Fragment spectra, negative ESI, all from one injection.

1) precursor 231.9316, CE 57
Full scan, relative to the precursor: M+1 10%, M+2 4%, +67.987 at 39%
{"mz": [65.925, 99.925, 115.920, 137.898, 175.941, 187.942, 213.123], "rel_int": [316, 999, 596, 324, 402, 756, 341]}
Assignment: Likely inorganic or metal-containing ion. RT 3.8 min.

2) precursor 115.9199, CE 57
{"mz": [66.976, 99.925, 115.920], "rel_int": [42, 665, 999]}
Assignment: Likely inorganic or metal-containing ion. This scan alone may not settle the call. The spectrum may be mixed. RT 3.8 min.

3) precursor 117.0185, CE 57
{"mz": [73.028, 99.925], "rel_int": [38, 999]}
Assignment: The ion is C4H5O4-. The spectrum may be mixed. RT 3.8 min.

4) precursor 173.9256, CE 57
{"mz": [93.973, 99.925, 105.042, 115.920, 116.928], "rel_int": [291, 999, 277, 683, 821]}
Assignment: Likely metal adduct ion. RT 3.8 min.

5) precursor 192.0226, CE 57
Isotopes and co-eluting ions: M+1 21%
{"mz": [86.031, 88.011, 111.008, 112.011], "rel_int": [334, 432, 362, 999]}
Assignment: The ion is C6H7O7-. What was isolated is the M+1 isotope of that ion. RT 3.8 min.

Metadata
MS platform: Thermo Q Exactive HF hybrid Orbitrap
Preparation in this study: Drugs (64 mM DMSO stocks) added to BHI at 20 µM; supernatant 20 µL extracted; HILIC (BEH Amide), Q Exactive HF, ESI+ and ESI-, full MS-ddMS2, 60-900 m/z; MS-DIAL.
Run type: medium control
Material: bacterial growth medium
Treatment: Mepivacainehydrochloride
Dose: 20 µM
Medium: Brain Heart Infusion
Data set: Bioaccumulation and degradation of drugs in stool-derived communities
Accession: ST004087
